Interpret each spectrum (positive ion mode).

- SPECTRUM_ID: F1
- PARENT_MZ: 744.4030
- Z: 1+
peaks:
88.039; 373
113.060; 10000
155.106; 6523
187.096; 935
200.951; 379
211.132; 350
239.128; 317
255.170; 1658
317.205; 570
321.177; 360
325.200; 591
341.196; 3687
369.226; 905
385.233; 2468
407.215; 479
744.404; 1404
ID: Low-mass fragments fit 155.106 C9H15O2+, 113.060 C6H9O2+. Observed at 351 s.

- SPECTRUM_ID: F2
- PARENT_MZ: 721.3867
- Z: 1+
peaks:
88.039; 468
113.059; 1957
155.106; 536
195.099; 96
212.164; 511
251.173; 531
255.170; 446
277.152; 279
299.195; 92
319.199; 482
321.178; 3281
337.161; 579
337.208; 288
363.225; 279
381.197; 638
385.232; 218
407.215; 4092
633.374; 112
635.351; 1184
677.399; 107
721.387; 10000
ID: Low-mass fragments fit 155.106 C9H15O2+, 113.059 C6H9O2+, 88.039 C3H6NO2+. Observed at 351 s.

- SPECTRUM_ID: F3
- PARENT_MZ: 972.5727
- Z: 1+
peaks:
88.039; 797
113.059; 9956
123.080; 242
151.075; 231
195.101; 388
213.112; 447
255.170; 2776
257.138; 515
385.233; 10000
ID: Low-mass fragments fit 113.059 C6H9O2+, 88.039 C3H6NO2+. Observed at 355 s.

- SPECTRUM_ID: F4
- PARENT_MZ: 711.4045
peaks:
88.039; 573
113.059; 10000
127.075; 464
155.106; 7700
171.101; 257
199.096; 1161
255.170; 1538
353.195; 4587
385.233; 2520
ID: Low-mass fragments fit 155.106 C9H15O2+, 113.059 C6H9O2+, 88.039 C3H6NO2+. Ranked ion formulas (unconfirmed): C36H59N2O12+ (100% of fragment height). Observed at 358 s.

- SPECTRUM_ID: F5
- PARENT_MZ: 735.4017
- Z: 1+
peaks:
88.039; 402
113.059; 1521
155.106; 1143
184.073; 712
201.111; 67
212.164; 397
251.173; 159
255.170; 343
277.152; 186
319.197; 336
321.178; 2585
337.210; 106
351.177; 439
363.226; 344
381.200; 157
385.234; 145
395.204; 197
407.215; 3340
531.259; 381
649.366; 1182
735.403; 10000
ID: Low-mass fragments fit 155.106 C9H15O2+, 113.059 C6H9O2+, 88.039 C3H6NO2+. Observed at 361 s.

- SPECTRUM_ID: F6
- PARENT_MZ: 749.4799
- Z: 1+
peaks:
77.960; 160
88.022; 188
88.039; 397
102.091; 180
113.059; 2504 (C6H9O2+)
114.063; 217
155.106; 1430 (C9H15O2+)
181.958; 201
184.788; 169
212.164; 343
220.906; 169
251.172; 736
255.169; 268
256.171; 207
319.197; 261
321.143; 340
321.177; 3776
322.181; 1467
323.185; 797 (C18H27O5+)
348.288; 268
364.179; 264
365.189; 286 (C27H25O+)
377.230; 1070 (C20H34NaO5+)
395.240; 6993 (C20H36NaO6+)
407.214; 3157
408.218; 1871
409.219; 1574 (C20H34NaO7+)
424.248; 200
476.275; 201
628.863; 190
648.428; 185
663.380; 1287
749.480; 10000 (precursor)
ID: Likely formula C40H70O11 ([M+Na]+, ion C40H70NaO11+). This ion alone may not settle the call. Observed at 363 s.

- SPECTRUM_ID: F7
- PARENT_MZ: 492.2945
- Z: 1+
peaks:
87.044; 284
99.044; 234
155.106; 6978 (C9H15O2+)
164.070; 651 (C9H10NO2+)
234.148; 3042 (C14H20NO2+)
284.104; 363
404.206; 10000 (C22H30NO6+)
422.217; 1094 (C22H32NO7+)
424.246; 339
492.295; 5190 (precursor)
ID: Best ion formula, uncertain: C27H42NO7+. Observed at 363 s.

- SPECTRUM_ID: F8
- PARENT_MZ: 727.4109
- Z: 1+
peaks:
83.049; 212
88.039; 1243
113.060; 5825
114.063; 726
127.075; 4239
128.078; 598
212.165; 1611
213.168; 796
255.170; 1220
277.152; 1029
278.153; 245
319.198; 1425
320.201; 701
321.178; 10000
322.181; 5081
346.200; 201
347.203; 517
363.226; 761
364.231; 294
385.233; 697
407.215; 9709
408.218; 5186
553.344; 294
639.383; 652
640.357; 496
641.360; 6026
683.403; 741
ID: Low-mass fragments fit 127.075 C7H11O2+, 113.060 C6H9O2+, 88.039 C3H6NO2+. Observed at 371 s.

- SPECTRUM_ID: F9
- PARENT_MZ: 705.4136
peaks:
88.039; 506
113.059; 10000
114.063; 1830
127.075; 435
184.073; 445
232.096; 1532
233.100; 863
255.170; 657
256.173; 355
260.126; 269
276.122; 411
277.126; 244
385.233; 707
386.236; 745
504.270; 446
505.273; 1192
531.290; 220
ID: Low-mass fragments fit 113.059 C6H9O2+, 88.039 C3H6NO2+. Observed at 373 s.

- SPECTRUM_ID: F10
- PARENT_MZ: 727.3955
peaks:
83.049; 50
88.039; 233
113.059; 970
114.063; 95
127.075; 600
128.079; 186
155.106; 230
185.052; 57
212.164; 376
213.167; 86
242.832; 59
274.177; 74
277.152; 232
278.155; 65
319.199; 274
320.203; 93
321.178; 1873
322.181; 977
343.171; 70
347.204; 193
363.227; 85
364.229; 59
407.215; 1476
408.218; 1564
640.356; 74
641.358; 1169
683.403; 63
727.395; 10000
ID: Low-mass fragments fit 155.106 C9H15O2+, 127.075 C7H11O2+, 113.059 C6H9O2+, 88.039 C3H6NO2+. Observed at 374 s.

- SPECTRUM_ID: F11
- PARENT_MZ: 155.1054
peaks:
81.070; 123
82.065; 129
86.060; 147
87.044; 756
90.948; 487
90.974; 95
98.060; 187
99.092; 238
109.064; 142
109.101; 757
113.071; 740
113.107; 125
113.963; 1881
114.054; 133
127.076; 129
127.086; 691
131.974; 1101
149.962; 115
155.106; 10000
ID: Best ion formula, uncertain: C9H15O2+. Observed at 376 s.

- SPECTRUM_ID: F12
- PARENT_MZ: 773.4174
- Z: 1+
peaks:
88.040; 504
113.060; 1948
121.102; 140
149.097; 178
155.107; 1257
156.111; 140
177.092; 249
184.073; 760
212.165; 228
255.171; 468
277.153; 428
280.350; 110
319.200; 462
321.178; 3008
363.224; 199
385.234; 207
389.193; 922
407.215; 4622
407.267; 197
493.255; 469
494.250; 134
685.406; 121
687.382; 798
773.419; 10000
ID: Low-mass fragments fit 155.107 C9H15O2+, 113.060 C6H9O2+, 88.040 C3H6NO2+. Observed at 378 s.

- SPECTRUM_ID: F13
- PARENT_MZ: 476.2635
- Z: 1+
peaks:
82.102; 455
146.060; 900 (C9H8NO+)
155.106; 10000 (C9H15O2+)
164.070; 3152 (C9H10NO2+)
167.070; 3469 (C9H11O3+)
168.074; 2798
169.075; 811
172.077; 560
216.066; 2068 (C12H10NO3+)
234.076; 554 (C12H12NO4+)
234.148; 2815 (C14H20NO2+)
251.047; 2717
252.049; 2319 (C11H10NO6+)
258.148; 1177 (C16H20NO2+)
276.159; 581 (C16H22NO3+)
286.144; 4802 (C17H20NO3+)
307.107; 2308
308.112; 1158 (C15H18NO6+)
344.075; 564
363.172; 2035
364.176; 4126 (C19H26NO6+)
388.172; 764
452.713; 514
458.254; 2876 (C26H36NO6+)
ID: Best ion formula, uncertain: C26H38NO7+. Observed at 379 s.

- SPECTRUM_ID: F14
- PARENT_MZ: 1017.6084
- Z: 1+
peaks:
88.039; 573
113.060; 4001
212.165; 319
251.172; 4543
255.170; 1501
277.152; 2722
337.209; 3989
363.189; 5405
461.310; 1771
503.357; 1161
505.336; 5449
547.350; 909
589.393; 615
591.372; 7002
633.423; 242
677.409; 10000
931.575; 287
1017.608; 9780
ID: Low-mass fragments fit 113.060 C6H9O2+, 88.039 C3H6NO2+. Observed at 380 s.

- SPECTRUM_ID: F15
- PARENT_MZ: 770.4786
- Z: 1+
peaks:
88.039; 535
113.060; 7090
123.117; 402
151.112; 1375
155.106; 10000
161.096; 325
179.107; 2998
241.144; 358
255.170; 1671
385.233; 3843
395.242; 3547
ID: Low-mass fragments fit 155.106 C9H15O2+, 151.112 C10H15O+, 113.060 C6H9O2+, 88.039 C3H6NO2+. Observed at 381 s.

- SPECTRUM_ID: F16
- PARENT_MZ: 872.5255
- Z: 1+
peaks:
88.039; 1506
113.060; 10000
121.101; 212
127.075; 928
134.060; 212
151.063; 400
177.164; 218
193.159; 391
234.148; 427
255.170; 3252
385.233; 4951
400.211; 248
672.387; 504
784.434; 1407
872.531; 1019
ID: Low-mass fragments fit 127.075 C7H11O2+, 113.060 C6H9O2+, 88.039 C3H6NO2+. Observed at 387 s.

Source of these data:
Organism or sample type: Homo sapiens
Acquired on: Q Exactive
Run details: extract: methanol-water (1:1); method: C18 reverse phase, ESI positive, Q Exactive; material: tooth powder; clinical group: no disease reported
Title: phase2 1000 teeth
Repository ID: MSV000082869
